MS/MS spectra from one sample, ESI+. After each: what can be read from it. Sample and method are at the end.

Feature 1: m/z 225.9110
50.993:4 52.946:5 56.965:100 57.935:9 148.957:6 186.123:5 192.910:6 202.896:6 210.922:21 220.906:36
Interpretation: Reads as inorganic or metal-containing ion. RT 10.1 min.

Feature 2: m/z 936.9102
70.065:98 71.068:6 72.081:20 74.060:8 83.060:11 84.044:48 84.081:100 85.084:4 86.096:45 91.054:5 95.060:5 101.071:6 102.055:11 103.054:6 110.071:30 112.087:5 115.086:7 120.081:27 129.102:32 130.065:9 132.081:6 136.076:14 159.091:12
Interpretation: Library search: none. No confident formula. Low-mass fragments fit 159.091 C10H11N2+, 132.081 C9H10N+, 130.065 C9H8N+, 129.102 C6H13N2O+, 120.081 C8H10N+, 115.086 C5H11N2O+, 112.087 C5H10N3+, 110.071 C5H8N3+, 103.054 C8H7+, 102.055 C4H8NO2+, 101.071 C4H9N2O+, 91.054 C7H7+, 86.096 C5H12N+, 84.081 C5H10N+, 84.044 C4H6NO+, 83.060 C4H7N2+, 74.060 C3H8NO+, 72.081 C4H10N+, 70.065 C4H8N+. RT 10.0 min.

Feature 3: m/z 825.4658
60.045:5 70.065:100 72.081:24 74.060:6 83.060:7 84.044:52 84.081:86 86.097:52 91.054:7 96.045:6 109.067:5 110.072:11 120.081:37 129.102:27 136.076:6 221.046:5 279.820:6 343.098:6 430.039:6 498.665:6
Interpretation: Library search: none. No confident formula. Low-mass fragments fit 136.076 C8H10NO+, 129.102 C6H13N2O+, 120.081 C8H10N+, 96.045 C5H6NO+, 91.054 C7H7+, 86.097 C5H12N+, 84.081 C5H10N+, 84.044 C4H6NO+, 83.060 C4H7N2+, 74.060 C3H8NO+, 72.081 C4H10N+, 70.065 C4H8N+. RT 9.9 min.

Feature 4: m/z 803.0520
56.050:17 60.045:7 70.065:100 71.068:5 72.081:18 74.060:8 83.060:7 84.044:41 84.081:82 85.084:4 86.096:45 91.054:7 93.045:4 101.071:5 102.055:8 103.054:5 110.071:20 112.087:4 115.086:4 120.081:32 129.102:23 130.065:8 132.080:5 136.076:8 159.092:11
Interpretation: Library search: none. No confident formula. Low-mass fragments fit 159.092 C10H11N2+, 136.076 C8H10NO+, 132.080 C9H10N+, 130.065 C9H8N+, 129.102 C6H13N2O+, 120.081 C8H10N+, 110.071 C5H8N3+, 103.054 C8H7+, 102.055 C4H8NO2+, 91.054 C7H7+, 86.096 C5H12N+, 84.081 C5H10N+, 84.044 C4H6NO+, 83.060 C4H7N2+, 74.060 C3H8NO+, 72.081 C4H10N+, 70.065 C4H8N+, 60.045 C2H6NO+, 56.050 C3H6N+. RT 10.0 min.

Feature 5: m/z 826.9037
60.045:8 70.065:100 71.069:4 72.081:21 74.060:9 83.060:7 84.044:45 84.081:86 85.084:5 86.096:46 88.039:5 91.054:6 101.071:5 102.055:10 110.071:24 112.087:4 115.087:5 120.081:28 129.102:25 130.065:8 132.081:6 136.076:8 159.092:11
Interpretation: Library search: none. No confident formula. Low-mass fragments fit 159.092 C10H11N2+, 136.076 C8H10NO+, 132.081 C9H10N+, 130.065 C9H8N+, 129.102 C6H13N2O+, 120.081 C8H10N+, 110.071 C5H8N3+, 102.055 C4H8NO2+, 101.071 C4H9N2O+, 91.054 C7H7+, 86.096 C5H12N+, 84.081 C5H10N+, 84.044 C4H6NO+, 83.060 C4H7N2+, 74.060 C3H8NO+, 72.081 C4H10N+, 70.065 C4H8N+, 60.045 C2H6NO+. RT 10.1 min.

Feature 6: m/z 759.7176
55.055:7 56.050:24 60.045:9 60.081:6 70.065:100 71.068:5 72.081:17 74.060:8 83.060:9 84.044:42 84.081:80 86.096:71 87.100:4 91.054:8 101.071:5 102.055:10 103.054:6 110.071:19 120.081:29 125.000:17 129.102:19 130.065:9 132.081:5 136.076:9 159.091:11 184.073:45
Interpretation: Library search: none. Candidate ion formulas, none certain: C45H95N2O6+ (91% of fragment height). Low-mass fragments fit 159.091 C10H11N2+, 136.076 C8H10NO+, 130.065 C9H8N+, 129.102 C6H13N2O+, 120.081 C8H10N+, 110.071 C5H8N3+, 103.054 C8H7+, 102.055 C4H8NO2+, 91.054 C7H7+, 86.096 C5H12N+, 84.081 C5H10N+, 84.044 C4H6NO+, 83.060 C4H7N2+, 74.060 C3H8NO+, 72.081 C4H10N+, 70.065 C4H8N+, 60.081 C3H10N+, 60.045 C2H6NO+, 56.050 C3H6N+, 55.055 C4H7+. RT 10.1 min.

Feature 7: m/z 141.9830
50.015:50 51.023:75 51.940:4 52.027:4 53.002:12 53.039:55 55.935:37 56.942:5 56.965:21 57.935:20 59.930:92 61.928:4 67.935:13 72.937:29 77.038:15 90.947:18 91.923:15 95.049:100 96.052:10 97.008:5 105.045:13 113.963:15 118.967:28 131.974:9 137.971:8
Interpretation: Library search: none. No confident formula. RT 9.9 min.

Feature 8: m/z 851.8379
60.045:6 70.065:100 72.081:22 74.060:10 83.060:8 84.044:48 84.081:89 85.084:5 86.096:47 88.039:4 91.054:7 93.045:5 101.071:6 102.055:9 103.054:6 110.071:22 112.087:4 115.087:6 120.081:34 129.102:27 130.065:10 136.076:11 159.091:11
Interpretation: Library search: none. No confident formula. Low-mass fragments fit 159.091 C10H11N2+, 136.076 C8H10NO+, 130.065 C9H8N+, 129.102 C6H13N2O+, 120.081 C8H10N+, 115.087 C5H11N2O+, 110.071 C5H8N3+, 103.054 C8H7+, 102.055 C4H8NO2+, 101.071 C4H9N2O+, 93.045 C5H5N2+, 91.054 C7H7+, 86.096 C5H12N+, 84.081 C5H10N+, 84.044 C4H6NO+, 83.060 C4H7N2+, 74.060 C3H8NO+, 72.081 C4H10N+, 70.065 C4H8N+, 60.045 C2H6NO+. RT 9.9 min.

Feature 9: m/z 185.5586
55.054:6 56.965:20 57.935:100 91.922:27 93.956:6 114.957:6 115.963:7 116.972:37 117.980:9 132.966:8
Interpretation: Reads as inorganic or metal-containing ion. RT 9.9 min.

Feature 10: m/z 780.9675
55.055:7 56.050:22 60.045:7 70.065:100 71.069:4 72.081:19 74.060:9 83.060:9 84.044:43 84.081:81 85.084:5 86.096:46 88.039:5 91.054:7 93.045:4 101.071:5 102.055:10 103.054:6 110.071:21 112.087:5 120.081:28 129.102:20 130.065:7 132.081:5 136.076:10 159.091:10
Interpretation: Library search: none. No confident formula. Low-mass fragments fit 159.091 C10H11N2+, 136.076 C8H10NO+, 130.065 C9H8N+, 129.102 C6H13N2O+, 120.081 C8H10N+, 110.071 C5H8N3+, 103.054 C8H7+, 102.055 C4H8NO2+, 91.054 C7H7+, 86.096 C5H12N+, 84.081 C5H10N+, 84.044 C4H6NO+, 83.060 C4H7N2+, 74.060 C3H8NO+, 72.081 C4H10N+, 70.065 C4H8N+, 60.045 C2H6NO+, 56.050 C3H6N+, 55.055 C4H7+. RT 9.9 min.

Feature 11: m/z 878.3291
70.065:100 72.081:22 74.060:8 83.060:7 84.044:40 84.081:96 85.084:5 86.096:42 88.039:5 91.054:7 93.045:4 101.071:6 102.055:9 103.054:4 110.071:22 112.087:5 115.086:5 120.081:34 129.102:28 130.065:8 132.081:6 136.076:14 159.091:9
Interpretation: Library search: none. No confident formula. Low-mass fragments fit 159.091 C10H11N2+, 136.076 C8H10NO+, 132.081 C9H10N+, 130.065 C9H8N+, 120.081 C8H10N+, 115.086 C5H11N2O+, 110.071 C5H8N3+, 102.055 C4H8NO2+, 101.071 C4H9N2O+, 91.054 C7H7+, 86.096 C5H12N+, 84.081 C5H10N+, 84.044 C4H6NO+, 83.060 C4H7N2+, 74.060 C3H8NO+, 72.081 C4H10N+, 70.065 C4H8N+. RT 9.9 min.

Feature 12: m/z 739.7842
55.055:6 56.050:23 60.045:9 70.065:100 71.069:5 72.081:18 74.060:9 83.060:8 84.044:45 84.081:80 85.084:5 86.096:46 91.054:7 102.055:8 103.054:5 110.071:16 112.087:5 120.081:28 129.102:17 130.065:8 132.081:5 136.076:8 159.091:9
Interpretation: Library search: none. No confident formula. Low-mass fragments fit 159.091 C10H11N2+, 136.076 C8H10NO+, 130.065 C9H8N+, 129.102 C6H13N2O+, 120.081 C8H10N+, 103.054 C8H7+, 102.055 C4H8NO2+, 91.054 C7H7+, 86.096 C5H12N+, 84.081 C5H10N+, 84.044 C4H6NO+, 83.060 C4H7N2+, 74.060 C3H8NO+, 72.081 C4H10N+, 70.065 C4H8N+, 60.045 C2H6NO+, 56.050 C3H6N+, 55.055 C4H7+. RT 10.0 min.

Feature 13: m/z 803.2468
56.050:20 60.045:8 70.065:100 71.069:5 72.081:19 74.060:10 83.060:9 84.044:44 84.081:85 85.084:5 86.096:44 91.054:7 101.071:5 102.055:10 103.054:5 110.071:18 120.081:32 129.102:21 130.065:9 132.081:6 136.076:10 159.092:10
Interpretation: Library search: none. No confident formula. Low-mass fragments fit 159.092 C10H11N2+, 136.076 C8H10NO+, 132.081 C9H10N+, 130.065 C9H8N+, 129.102 C6H13N2O+, 120.081 C8H10N+, 110.071 C5H8N3+, 102.055 C4H8NO2+, 91.054 C7H7+, 86.096 C5H12N+, 84.081 C5H10N+, 84.044 C4H6NO+, 83.060 C4H7N2+, 74.060 C3H8NO+, 72.081 C4H10N+, 70.065 C4H8N+, 60.045 C2H6NO+, 56.050 C3H6N+. RT 9.8 min.

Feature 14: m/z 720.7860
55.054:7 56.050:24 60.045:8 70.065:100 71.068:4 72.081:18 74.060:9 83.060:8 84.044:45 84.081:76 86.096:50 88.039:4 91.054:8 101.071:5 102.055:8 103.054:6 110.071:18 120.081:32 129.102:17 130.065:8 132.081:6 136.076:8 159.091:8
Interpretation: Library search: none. No confident formula. Low-mass fragments fit 159.091 C10H11N2+, 136.076 C8H10NO+, 132.081 C9H10N+, 130.065 C9H8N+, 129.102 C6H13N2O+, 120.081 C8H10N+, 110.071 C5H8N3+, 103.054 C8H7+, 102.055 C4H8NO2+, 101.071 C4H9N2O+, 91.054 C7H7+, 86.096 C5H12N+, 84.081 C5H10N+, 84.044 C4H6NO+, 83.060 C4H7N2+, 74.060 C3H8NO+, 72.081 C4H10N+, 70.065 C4H8N+, 60.045 C2H6NO+, 56.050 C3H6N+, 55.054 C4H7+. RT 10.0 min.

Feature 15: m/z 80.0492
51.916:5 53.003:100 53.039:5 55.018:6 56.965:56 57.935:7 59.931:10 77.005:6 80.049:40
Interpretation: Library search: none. No confident formula. Low-mass fragments fit 53.039 C4H5+. RT 9.8 min.

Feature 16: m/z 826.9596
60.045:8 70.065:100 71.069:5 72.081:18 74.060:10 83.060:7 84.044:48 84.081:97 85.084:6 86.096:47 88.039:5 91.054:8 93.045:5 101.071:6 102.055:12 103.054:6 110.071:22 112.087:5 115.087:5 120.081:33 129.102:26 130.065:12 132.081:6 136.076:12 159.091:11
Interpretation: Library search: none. No confident formula. Low-mass fragments fit 159.091 C10H11N2+, 136.076 C8H10NO+, 132.081 C9H10N+, 130.065 C9H8N+, 129.102 C6H13N2O+, 120.081 C8H10N+, 115.087 C5H11N2O+, 112.087 C5H10N3+, 103.054 C8H7+, 102.055 C4H8NO2+, 101.071 C4H9N2O+, 91.054 C7H7+, 86.096 C5H12N+, 84.081 C5H10N+, 84.044 C4H6NO+, 83.060 C4H7N2+, 74.060 C3H8NO+, 72.081 C4H10N+, 70.065 C4H8N+, 60.045 C2H6NO+. RT 9.9 min.

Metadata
Organism: Homo sapiens
Instrument: Q Exactive
Study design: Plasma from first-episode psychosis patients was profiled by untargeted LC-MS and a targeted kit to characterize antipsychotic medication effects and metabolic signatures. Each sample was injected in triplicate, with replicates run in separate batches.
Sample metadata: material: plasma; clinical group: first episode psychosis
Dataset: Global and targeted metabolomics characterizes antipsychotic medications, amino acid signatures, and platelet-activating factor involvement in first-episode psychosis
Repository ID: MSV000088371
